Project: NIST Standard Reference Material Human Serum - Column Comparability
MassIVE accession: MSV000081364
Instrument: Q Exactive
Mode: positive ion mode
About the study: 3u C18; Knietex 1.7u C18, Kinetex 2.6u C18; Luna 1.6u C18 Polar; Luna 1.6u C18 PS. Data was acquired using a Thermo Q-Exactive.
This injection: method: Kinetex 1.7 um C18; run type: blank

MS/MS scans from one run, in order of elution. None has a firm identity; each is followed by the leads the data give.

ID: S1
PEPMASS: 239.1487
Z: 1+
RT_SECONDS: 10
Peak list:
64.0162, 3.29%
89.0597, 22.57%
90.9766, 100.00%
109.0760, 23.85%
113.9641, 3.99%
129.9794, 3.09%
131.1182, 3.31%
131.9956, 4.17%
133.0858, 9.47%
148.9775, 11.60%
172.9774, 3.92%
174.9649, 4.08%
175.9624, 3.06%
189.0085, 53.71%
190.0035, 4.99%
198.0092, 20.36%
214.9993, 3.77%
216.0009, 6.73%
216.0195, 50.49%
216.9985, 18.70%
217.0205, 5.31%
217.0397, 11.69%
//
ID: Tentative composition C10H23O6+. The call may need more than this one scan. Much of the strong signal is not assigned to this ion.

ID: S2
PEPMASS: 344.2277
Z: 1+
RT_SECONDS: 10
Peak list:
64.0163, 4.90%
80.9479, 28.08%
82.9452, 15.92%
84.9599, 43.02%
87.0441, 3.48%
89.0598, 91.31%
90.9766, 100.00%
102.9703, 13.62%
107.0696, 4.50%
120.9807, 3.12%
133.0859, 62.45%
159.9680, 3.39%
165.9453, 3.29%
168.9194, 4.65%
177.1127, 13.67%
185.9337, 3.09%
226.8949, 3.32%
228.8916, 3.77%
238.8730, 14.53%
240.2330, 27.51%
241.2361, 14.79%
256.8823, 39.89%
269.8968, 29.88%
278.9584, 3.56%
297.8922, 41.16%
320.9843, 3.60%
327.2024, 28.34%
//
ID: Tentative composition C14H34NO8+. Much of the strong signal is not assigned to this ion.

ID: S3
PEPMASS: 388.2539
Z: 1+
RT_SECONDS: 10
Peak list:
80.9481, 4.37%
87.0441, 7.63% C4H7O2+
89.0598, 100.00% C4H9O2+ (*CCOCCO)
90.9766, 74.51%
105.9758, 3.12%
106.9506, 3.67%
113.9639, 6.69%
133.0858, 55.81% C6H13O3+ (*CCOCCOCCO)
141.9586, 4.98%
159.9697, 4.16%
168.9198, 6.84%
177.1123, 23.36% C8H17O4+ (*CCOCCOCCOCCO)
248.9035, 6.04%
293.8433, 4.03%
327.1760, 4.52%
342.8423, 7.70%
360.8539, 4.06%
371.2266, 21.15% C16H35O9+ (NH3 lost)
//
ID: Likely Octaethylene glycol, OCCOCCOCCOCCOCCOCCOCCOCCO (C16H34O9, [M+NH4]+). Likely class: Organooxygen compounds.
Ranked candidates for C16H34O9 [M+NH4]+: Octaethylene glycol, OCCOCCOCCOCCOCCOCCOCCOCCO, p=86% | other, p=14%

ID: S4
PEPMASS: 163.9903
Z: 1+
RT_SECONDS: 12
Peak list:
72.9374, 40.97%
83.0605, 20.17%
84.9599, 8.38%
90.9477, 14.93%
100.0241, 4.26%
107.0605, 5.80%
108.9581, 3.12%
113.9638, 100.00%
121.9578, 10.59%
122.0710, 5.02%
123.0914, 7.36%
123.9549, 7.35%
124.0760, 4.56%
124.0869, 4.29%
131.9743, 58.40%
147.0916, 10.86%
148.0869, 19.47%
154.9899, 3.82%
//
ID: Likely inorganic or metal-containing ion.

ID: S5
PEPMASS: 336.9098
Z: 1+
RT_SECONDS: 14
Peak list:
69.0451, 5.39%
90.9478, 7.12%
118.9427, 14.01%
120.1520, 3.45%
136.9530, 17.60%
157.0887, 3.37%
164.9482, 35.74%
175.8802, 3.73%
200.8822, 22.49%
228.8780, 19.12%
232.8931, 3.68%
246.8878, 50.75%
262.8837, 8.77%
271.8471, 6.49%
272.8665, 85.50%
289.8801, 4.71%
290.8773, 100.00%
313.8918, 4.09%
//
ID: Likely inorganic or metal-containing ion.

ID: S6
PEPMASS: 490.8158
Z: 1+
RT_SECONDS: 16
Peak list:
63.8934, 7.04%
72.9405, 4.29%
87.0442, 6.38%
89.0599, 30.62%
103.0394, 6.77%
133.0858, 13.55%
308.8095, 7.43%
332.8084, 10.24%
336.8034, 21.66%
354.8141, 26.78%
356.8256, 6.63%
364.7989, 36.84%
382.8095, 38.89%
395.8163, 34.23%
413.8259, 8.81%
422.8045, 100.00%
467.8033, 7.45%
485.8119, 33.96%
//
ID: Likely inorganic or metal-containing ion.

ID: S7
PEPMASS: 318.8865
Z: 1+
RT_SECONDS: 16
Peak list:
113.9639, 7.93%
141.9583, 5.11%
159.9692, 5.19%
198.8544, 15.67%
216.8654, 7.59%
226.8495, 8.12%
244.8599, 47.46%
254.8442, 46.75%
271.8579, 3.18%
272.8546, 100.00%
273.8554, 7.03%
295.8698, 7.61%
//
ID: Likely inorganic or metal-containing ion.

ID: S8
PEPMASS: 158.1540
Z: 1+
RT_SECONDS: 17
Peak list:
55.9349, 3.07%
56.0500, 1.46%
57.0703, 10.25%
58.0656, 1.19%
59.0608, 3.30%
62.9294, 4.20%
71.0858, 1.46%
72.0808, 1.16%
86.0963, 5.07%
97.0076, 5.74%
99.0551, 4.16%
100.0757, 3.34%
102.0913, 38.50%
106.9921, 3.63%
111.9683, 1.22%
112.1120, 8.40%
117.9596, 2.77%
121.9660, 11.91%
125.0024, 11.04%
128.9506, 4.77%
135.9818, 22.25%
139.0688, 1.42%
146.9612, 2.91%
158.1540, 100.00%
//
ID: Ion C9H20NO+, likely [M+H]+ of C9H19NO; structure open.

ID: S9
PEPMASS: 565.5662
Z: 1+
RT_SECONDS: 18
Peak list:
89.0597, 5.02%
281.2947, 28.34% C18H37N2+
282.2785, 100.00% C18H36NO+
283.2819, 10.43%
299.3052, 25.02% C18H39N2O+
309.3255, 27.78% C20H41N2+
310.3095, 99.32% C20H40NO+
311.3139, 9.54%
327.3369, 19.60% C20H43N2O+
565.5643, 8.60% precursor
//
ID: Tentatively N-[2-(hexadecanoylamino)ethyl]octadecanamide, CCCCCCCCCCCCCCCCCC(=O)NCCNC(=O)CCCCCCCCCCCCCCC or a related isomer (C36H72N2O2, [M+H]+). Likely class: Fatty Acyls.
Ranked candidates for C36H72N2O2 [M+H]+: N-[2-(hexadecanoylamino)ethyl]octadecanamide, CCCCCCCCCCCCCCCCCC(=O)NCCNC(=O)CCCCCCCCCCCCCCC, p=43% | other, p=57%

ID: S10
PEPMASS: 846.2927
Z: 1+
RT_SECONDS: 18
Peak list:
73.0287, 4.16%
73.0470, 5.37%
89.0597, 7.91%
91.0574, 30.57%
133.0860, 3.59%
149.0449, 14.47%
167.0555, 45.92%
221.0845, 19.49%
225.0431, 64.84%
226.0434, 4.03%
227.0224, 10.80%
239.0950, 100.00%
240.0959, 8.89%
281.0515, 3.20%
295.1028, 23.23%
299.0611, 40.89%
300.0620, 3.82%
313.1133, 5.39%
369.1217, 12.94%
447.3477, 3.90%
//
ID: Likely siloxane background ion.

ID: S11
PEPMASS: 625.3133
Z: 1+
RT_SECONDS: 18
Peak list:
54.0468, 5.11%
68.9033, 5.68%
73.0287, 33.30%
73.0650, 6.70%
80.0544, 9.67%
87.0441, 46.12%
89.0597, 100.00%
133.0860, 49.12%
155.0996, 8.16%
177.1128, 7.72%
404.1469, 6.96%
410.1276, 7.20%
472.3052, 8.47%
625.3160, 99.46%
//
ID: No confident match or formula.

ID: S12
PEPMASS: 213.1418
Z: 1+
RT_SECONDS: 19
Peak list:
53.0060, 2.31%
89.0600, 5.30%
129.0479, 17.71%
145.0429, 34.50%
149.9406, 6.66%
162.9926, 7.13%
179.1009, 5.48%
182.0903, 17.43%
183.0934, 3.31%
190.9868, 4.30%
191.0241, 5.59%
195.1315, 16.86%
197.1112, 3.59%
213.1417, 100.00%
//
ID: Losses from the precursor: H2O to 195.1315.

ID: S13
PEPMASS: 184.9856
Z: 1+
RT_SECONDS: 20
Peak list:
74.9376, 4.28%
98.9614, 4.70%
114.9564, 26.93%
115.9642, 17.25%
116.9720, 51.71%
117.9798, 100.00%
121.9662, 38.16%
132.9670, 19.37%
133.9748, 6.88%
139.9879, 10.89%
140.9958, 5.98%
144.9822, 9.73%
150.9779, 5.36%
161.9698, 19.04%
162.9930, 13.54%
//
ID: Likely inorganic or metal-containing ion.

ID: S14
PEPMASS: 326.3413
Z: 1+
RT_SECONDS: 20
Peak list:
53.0262, 2.36%
57.0705, 4.13% C4H9+
74.0604, 12.32% C3H8NO+
87.0438, 2.81%
126.9201, 2.81%
237.8099, 3.25%
326.3415, 100.00% precursor
//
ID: Tentative composition C21H44NO+.

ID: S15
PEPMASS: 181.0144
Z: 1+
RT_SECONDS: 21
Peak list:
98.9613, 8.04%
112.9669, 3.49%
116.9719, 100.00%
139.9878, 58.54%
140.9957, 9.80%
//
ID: Likely inorganic or metal-containing ion.

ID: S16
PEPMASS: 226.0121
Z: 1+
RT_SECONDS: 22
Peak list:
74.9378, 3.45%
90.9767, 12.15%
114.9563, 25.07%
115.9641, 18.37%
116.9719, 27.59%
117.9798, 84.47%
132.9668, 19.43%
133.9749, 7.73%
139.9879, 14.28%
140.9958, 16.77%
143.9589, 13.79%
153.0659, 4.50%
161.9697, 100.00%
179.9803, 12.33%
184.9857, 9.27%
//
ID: Likely inorganic or metal-containing ion.

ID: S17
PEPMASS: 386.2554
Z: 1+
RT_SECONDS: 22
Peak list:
87.0441, 53.76% C4H7O2+
109.8629, 4.93%
121.0649, 28.27% C8H9O+
133.0855, 7.21% C6H13O3+ (*CCOCCOCCO)
159.0969, 5.20%
177.1272, 43.68% C12H17O+ (*Cc1cc(C)c(O)c(C(C)(C)C)c1)
207.1017, 100.00% C12H15O3+ (C8H21NO3 lost)
263.1668, 5.91%
313.1624, 10.16%
//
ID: Likely Cc1cc(CCC(=O)OCCOCCOCCO)cc(C(C)(C)C)c1O (C20H32O6, [M+NH4]+). Likely class: Benzene and substituted derivatives.
Ranked candidates for C20H32O6 [M+NH4]+: Cc1cc(CCC(=O)OCCOCCOCCO)cc(C(C)(C)C)c1O, p=79% | other, p=21%

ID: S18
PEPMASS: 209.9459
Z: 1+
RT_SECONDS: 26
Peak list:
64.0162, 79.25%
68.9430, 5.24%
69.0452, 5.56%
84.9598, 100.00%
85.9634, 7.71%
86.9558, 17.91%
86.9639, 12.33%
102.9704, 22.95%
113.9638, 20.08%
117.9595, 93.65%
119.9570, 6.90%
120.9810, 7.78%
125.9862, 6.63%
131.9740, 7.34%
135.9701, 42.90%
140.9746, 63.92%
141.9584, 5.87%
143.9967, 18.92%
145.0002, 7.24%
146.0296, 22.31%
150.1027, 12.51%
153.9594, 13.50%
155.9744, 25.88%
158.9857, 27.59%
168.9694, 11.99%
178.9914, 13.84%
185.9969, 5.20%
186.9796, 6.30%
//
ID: Likely inorganic or metal-containing ion.

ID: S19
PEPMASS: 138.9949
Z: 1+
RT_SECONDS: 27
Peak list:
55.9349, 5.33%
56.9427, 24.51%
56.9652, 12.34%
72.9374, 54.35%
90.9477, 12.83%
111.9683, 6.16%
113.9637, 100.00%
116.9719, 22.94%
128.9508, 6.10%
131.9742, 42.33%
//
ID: Likely inorganic or metal-containing ion.
